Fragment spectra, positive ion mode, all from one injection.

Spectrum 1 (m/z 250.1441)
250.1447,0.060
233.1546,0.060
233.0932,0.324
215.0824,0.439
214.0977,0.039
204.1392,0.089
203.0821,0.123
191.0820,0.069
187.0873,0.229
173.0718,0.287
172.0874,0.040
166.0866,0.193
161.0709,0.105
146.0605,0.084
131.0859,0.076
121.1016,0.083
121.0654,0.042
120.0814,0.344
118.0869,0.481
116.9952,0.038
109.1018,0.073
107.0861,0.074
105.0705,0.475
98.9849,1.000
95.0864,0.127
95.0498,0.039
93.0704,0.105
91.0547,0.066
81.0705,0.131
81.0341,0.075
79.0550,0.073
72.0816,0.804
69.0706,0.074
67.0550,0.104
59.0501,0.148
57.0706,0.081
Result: Ion formula C14H20NO3+; adduct and structure open. Confidence 0.99. tR 14.5 min.
Assigned peaks: 250.1447 = C14H20NO3+ (precursor) | 204.1392 = C13H18NO+ loss of CH2O2 | 166.0866 = C9H12NO2+ loss of C5H8O | 146.0605 = C9H8NO+ loss of C5H12O2 | 131.0859 = C10H11+ loss of C4H9NO3 | 121.1016 = C9H13+ loss of C5H7NO3 | 121.0654 = C8H9O+ loss of C6H11NO2 | 120.0814 = C8H10N+ loss of C6H10O3 | 118.0869 = C5H12NO2+ loss of C9H8O | 109.1018 = C8H13+ loss of C6H7NO3 | 107.0861 = C8H11+ loss of C6H9NO3 | 105.0705 = C8H9+ loss of C6H11NO3 | 95.0864 = C7H11+ loss of C7H9NO3 | 93.0704 = C7H9+ loss of C7H11NO3 | 91.0547 = C7H7+ loss of C7H13NO3 | 81.0705 = C6H9+ loss of C8H11NO3 | 81.0341 = C5H5O+ loss of C9H15NO2 | 79.0550 = C6H7+ loss of C8H13NO3 | 72.0816 = C4H10N+ loss of C10H10O3 | 69.0706 = C5H9+ loss of C9H11NO3 | 67.0550 = C5H7+ loss of C9H13NO3 | 59.0501 = C3H7O+ loss of C11H13NO2 | 57.0706 = C4H9+ loss of C10H11NO3

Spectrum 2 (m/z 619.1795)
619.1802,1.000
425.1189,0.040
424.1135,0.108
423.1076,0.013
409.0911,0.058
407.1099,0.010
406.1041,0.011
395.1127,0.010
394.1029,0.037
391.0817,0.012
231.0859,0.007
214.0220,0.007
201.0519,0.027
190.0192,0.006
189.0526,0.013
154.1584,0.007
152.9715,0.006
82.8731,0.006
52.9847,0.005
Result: Ion C31H32NaO12+, likely [M+Na]+ of C31H32O12; structure open. tR 14.5 min.

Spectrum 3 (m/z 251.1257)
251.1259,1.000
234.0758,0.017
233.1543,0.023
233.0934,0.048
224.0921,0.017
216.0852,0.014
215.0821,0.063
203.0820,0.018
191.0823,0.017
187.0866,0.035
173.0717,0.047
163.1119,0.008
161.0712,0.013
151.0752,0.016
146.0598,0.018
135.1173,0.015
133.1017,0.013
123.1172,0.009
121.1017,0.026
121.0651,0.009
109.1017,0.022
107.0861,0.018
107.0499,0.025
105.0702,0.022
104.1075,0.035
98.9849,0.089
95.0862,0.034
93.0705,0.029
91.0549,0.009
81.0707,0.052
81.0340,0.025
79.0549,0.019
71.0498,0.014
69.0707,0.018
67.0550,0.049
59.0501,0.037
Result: Tentative composition C12H20NaO4+. Confidence 0.57. tR 14.5 min.
Assigned peaks: 251.1259 = C12H20NaO4+ (precursor) | 163.1119 = C11H15O+ loss of CH5NaO3 | 151.0752 = C9H11O2+ loss of C3H9NaO2 | 135.1173 = C10H15+ loss of C2H5NaO4 | 133.1017 = C10H13+ loss of C2H7NaO4 | 123.1172 = C9H15+ loss of C3H5NaO4 | 121.1017 = C9H13+ loss of C3H7NaO4 | 121.0651 = C8H9O+ loss of C4H11NaO3 | 109.1017 = C8H13+ loss of C4H7NaO4 | 107.0861 = C8H11+ loss of C4H9NaO4 | 107.0499 = C7H7O+ loss of C5H13NaO3 | 105.0702 = C8H9+ loss of C4H11NaO4 | 95.0862 = C7H11+ loss of C5H9NaO4 | 93.0705 = C7H9+ loss of C5H11NaO4 | 91.0549 = C7H7+ loss of C5H13NaO4 | 81.0707 = C6H9+ loss of C6H11NaO4 | 81.0340 = C5H5O+ loss of C7H15NaO3 | 79.0549 = C6H7+ loss of C6H13NaO4 | 71.0498 = C4H7O+ loss of C8H13NaO3 | 69.0707 = C5H9+ loss of C7H11NaO4 | 67.0550 = C5H7+ loss of C7H13NaO4 | 59.0501 = C3H7O+ loss of C9H13NaO3

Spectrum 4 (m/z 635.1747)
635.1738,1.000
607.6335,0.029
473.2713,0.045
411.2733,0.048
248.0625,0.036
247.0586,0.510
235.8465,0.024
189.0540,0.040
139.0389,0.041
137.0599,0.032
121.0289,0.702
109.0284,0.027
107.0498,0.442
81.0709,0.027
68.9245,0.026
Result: Ion C31H32NaO13+, likely [M+Na]+ of C31H32O13; structure open. This ion alone may not settle the call. Confidence 0.81. tR 14.5 min.
Assigned peaks: 635.1738 = C31H32NaO13+ (precursor) | 247.0586 = C11H12NaO5+ | 189.0540 = C9H10NaO3+ | 139.0389 = C7H7O3+ | 137.0599 = C8H9O2+ | 121.0289 = C7H5O2+ | 107.0498 = C7H7O+

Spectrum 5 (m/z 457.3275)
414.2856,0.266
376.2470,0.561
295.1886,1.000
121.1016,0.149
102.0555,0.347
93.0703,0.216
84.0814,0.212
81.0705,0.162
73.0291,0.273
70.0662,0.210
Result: Low-mass fragments fit 121.1016 C9H13+, 102.0555 C4H8NO2+, 93.0703 C7H9+, 84.0814 C5H10N+, 81.0705 C6H9+, 73.0291 C3H5O2+. Possible markers: 84.0814 (lysine or pipecolate immonium). tR 14.5 min.

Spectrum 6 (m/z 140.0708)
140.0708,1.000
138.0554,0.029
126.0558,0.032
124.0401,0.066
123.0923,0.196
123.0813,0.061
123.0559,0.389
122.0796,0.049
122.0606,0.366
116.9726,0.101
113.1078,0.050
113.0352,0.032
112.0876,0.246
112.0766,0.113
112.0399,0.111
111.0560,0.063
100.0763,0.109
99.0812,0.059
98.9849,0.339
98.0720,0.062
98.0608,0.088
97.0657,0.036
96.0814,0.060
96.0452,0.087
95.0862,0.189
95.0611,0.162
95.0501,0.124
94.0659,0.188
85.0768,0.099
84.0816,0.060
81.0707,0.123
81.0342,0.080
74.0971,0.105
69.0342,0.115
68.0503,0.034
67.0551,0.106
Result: Ion formula C7H10NO2+; adduct and structure open. May be an in-source fragment. tR 14.5 min.

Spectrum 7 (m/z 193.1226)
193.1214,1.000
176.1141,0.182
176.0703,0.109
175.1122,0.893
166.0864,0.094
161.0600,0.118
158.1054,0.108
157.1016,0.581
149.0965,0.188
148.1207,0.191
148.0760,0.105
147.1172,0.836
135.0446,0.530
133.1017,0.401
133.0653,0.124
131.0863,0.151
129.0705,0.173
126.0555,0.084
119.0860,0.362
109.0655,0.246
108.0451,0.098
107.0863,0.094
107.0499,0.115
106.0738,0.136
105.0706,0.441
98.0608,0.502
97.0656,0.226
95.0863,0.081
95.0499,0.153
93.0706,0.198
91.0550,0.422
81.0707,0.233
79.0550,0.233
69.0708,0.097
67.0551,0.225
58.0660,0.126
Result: Neutral losses: H2O to 175.1122, 2 H2O to 157.1016, CH2O2 to 147.1172, C2H4O2 to 133.1017. Low-mass fragments fit 149.0965 C10H13O+, 148.0760 C9H10NO+, 147.1172 C11H15+, 133.1017 C10H13+, 131.0863 C10H11+, 119.0860 C9H11+, 109.0655 C7H9O+, 107.0863 C8H11+, 107.0499 C7H7O+, 105.0706 C8H9+, 97.0656 C6H9O+, 95.0863 C7H11+, 95.0499 C6H7O+, 93.0706 C7H9+, 91.0550 C7H7+, 81.0707 C6H9+, 79.0550 C6H7+, 69.0708 C5H9+, 67.0551 C5H7+. Possible markers: 91.0550 (benzyl or tropylium). tR 14.6 min.

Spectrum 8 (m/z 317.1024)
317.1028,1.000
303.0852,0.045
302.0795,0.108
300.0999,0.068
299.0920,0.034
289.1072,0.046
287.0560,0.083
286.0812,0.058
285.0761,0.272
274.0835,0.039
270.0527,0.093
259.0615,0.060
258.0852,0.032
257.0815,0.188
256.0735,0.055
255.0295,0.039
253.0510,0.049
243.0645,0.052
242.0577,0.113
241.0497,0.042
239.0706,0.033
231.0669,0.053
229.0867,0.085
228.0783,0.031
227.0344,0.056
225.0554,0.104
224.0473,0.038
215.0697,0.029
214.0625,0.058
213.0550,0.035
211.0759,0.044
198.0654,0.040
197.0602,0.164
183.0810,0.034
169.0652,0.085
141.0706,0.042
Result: Ion C17H17O6+, likely [M+H]+ of C17H16O6; structure open. Confidence 0.92. tR 14.6 min.
Assigned peaks: 317.1028 = C17H17O6+ (precursor) | 302.0795 = C16H14O6+• | 287.0560 = C15H11O6+ loss of C2H6 | 259.0615 = C14H11O5+ loss of C3H6O | 257.0815 = C15H13O4+ loss of C2H4O2 | 256.0735 = C15H12O4+• | 253.0510 = C15H9O4+ loss of C2H8O2 | 242.0577 = C14H10O4+• | 231.0669 = C13H11O4+ loss of C4H6O2 | 229.0867 = C14H13O3+ loss of C3H4O3 | 227.0344 = C13H7O4+ loss of C4H10O2 | 225.0554 = C14H9O3+ loss of C3H8O3 | 224.0473 = C14H8O3+• | 213.0550 = C13H9O3+ loss of C4H8O3 | 211.0759 = C14H11O2+ loss of C3H6O4 | 197.0602 = C13H9O2+ loss of C4H8O4 | 183.0810 = C13H11O+ loss of C4H6O5 | 169.0652 = C12H9O+ loss of C5H8O5 | 141.0706 = C11H9+ loss of C6H8O6

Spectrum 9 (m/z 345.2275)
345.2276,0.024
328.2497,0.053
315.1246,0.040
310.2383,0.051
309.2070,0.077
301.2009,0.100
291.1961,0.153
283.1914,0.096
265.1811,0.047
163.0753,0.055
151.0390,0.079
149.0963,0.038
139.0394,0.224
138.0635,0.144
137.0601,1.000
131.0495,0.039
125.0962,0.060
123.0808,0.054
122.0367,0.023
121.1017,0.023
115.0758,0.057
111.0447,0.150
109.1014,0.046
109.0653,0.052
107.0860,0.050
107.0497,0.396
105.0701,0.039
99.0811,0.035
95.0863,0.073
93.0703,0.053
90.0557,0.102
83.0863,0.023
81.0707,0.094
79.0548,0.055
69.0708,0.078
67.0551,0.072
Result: Ion C18H33O6+, likely [M+H]+ of C18H32O6; structure open. Confidence 0.88. tR 14.6 min.
Ranked candidates for C18H32O6 [M+H]+: FA 18:2+4O, CCC(O)C1CC(O)C(C=CC(O)CCCCCCCC(=O)O)O1: 6% | delta14-10-PhytoF, CCC(O)C=CC1OC(C(O)CCCCCCCC(=O)O)CC1O: 5% | delta14-9-PhytoF, CCC(O)C=CC(O)C1CC(O)C(CCCCCCCC(=O)O)O1: 4% | none of these: 85%
Assigned peaks: 345.2276 = C18H33O6+ (precursor) | 309.2070 = C18H29O4+ loss of 2 H2O | 291.1961 = C18H27O3+ loss of 3 H2O | 283.1914 = C16H27O4+ loss of C2H6O2 | 265.1811 = C16H25O3+ loss of C2H8O3 | 163.0753 = C10H11O2+ loss of C8H22O4 | 151.0390 = C8H7O3+ loss of C10H26O3 | 139.0394 = C7H7O3+ | 137.0601 = C8H9O2+ | 125.0962 = C8H13O+ | 123.0808 = C8H11O+ | 115.0758 = C6H11O2+ | 111.0447 = C6H7O2+ | 109.1014 = C8H13+ | 109.0653 = C7H9O+ | 107.0860 = C8H11+ | 107.0497 = C7H7O+ | 95.0863 = C7H11+ | 93.0703 = C7H9+ | 81.0707 = C6H9+ | 79.0548 = C6H7+ | 69.0708 = C5H9+ | 67.0551 = C5H7+

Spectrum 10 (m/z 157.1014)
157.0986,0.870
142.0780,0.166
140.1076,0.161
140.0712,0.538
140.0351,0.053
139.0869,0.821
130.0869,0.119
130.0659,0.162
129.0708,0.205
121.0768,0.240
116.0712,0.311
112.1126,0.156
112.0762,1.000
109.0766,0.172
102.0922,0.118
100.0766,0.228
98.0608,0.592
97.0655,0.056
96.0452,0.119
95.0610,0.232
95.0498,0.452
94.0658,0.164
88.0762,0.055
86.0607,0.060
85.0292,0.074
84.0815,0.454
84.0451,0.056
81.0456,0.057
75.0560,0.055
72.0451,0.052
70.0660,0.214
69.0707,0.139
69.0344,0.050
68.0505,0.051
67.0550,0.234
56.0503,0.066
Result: Neutral losses: C2H4 to 129.0708. Low-mass fragments fit 129.0708 C10H9+, 69.0707 C5H9+, 67.0550 C5H7+. tR 14.6 min.

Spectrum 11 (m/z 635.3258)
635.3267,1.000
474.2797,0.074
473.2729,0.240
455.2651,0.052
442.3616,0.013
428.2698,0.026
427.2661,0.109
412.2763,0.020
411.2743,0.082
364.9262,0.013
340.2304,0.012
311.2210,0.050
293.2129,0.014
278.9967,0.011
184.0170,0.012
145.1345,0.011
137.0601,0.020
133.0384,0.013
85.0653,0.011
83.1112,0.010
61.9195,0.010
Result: Ion C28H52NaO14+, likely [M+Na]+ of C28H52O14; structure open. tR 14.6 min.

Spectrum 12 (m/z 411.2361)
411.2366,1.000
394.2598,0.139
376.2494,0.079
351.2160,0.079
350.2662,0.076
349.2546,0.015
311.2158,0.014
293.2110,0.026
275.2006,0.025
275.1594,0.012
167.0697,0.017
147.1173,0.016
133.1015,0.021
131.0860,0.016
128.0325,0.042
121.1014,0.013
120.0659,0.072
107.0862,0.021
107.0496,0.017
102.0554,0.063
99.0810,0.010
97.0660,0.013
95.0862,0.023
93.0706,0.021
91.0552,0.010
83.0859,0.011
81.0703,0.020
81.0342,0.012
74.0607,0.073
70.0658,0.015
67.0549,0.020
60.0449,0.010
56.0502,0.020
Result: Neutral losses: C2H4O2 to 351.2160. Low-mass fragments fit 147.1173 C11H15+, 133.1015 C10H13+, 131.0860 C10H11+, 121.1014 C9H13+, 120.0659 C4H10NO3+, 107.0862 C8H11+, 107.0496 C7H7O+, 102.0554 C4H8NO2+, 99.0810 C6H11O+, 95.0862 C7H11+, 93.0706 C7H9+, 91.0552 C7H7+, 83.0859 C6H11+, 81.0703 C6H9+, 81.0342 C5H5O+, 74.0607 C3H8NO+, 70.0658 C4H8N+, 67.0549 C5H7+, 60.0449 C2H6NO+, 56.0502 C3H6N+. tR 14.6 min.

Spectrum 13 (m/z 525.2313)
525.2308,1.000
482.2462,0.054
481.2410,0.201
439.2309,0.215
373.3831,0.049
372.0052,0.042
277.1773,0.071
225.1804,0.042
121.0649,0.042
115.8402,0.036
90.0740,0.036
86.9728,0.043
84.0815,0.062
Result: Low-mass fragments fit 121.0649 C8H9O+, 84.0815 C5H10N+. Possible markers: 84.0815 (lysine or pipecolate immonium). tR 14.6 min.

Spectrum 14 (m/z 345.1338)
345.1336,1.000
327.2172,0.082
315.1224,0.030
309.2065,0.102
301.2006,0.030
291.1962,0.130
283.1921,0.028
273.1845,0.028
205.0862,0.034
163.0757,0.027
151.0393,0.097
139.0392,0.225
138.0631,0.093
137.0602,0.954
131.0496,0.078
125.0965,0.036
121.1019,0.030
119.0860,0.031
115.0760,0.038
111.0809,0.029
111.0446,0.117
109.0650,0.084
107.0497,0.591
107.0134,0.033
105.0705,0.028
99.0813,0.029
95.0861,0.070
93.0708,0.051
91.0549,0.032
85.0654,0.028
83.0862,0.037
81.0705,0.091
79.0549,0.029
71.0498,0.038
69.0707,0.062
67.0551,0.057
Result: Ion C19H21O6+, likely [M+H]+ of C19H20O6; structure open. Confidence 0.79. tR 14.6 min.
Assigned peaks: 345.1336 = C19H21O6+ (precursor) | 151.0393 = C8H7O3+ loss of C11H14O3 | 139.0392 = C7H7O3+ | 137.0602 = C8H9O2+ | 131.0496 = C9H7O+ | 111.0446 = C6H7O2+ | 109.0650 = C7H9O+ | 107.0497 = C7H7O+ | 95.0861 = C7H11+ | 93.0708 = C7H9+ | 81.0705 = C6H9+ | 69.0707 = C5H9+ | 67.0551 = C5H7+

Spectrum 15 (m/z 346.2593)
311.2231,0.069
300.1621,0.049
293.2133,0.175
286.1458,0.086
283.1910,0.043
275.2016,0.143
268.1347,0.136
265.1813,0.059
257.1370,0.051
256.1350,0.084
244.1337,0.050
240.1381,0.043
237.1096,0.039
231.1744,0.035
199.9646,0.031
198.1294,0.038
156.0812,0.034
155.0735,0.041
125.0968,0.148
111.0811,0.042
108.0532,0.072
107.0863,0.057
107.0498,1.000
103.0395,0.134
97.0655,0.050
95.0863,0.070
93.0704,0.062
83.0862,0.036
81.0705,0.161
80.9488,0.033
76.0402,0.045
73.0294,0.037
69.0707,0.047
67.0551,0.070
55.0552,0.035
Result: Ion C18H36NO5+, likely [M+NH4]+ of C18H32O5; structure open. Confidence 0.90. tR 14.7 min.
Assigned peaks: 311.2231 = C18H31O4+ loss of H2O + NH3 | 293.2133 = C18H29O3+ loss of 2 H2O + NH3 | 283.1910 = C16H27O4+ loss of C2H9NO | 275.2016 = C18H27O2+ loss of H9NO3 | 265.1813 = C16H25O3+ loss of C2H11NO2 | 125.0968 = C8H13O+ | 111.0811 = C7H11O+ | 107.0863 = C8H11+ | 107.0498 = C7H7O+ | 103.0395 = C4H7O3+ | 97.0655 = C6H9O+ | 95.0863 = C7H11+ | 93.0704 = C7H9+ | 81.0705 = C6H9+ | 69.0707 = C5H9+ | 67.0551 = C5H7+

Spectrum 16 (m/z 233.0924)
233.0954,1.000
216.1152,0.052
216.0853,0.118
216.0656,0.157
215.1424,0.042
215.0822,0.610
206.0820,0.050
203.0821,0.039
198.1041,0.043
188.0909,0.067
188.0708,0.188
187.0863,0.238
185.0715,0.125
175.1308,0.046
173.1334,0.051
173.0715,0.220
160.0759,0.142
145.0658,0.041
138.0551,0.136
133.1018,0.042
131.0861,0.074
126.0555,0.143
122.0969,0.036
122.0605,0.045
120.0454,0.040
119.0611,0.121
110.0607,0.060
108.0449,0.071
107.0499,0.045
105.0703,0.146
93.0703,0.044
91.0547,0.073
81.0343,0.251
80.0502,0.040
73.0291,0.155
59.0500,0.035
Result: Neutral losses: NH3 to 216.0656, H2O to 215.0822, CH3NO to 188.0708, C2H4O2 to 173.0715. Low-mass fragments fit 173.0715 C10H9N2O+, 133.1018 C10H13+, 131.0861 C10H11+, 126.0555 C6H8NO2+, 122.0969 C8H12N+, 122.0605 C7H8NO+, 119.0611 C7H7N2+, 110.0607 C6H8NO+, 108.0449 C6H6NO+, 107.0499 C7H7O+, 105.0703 C8H9+, 93.0703 C7H9+, 91.0547 C7H7+, 81.0343 C5H5O+, 80.0502 C5H6N+, 73.0291 C3H5O2+, 59.0500 C3H7O+. tR 14.7 min.

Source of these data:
Organism: Cyrtopodium glutiniferum
Mass spectrometer: Q Exactive Plus
Preparation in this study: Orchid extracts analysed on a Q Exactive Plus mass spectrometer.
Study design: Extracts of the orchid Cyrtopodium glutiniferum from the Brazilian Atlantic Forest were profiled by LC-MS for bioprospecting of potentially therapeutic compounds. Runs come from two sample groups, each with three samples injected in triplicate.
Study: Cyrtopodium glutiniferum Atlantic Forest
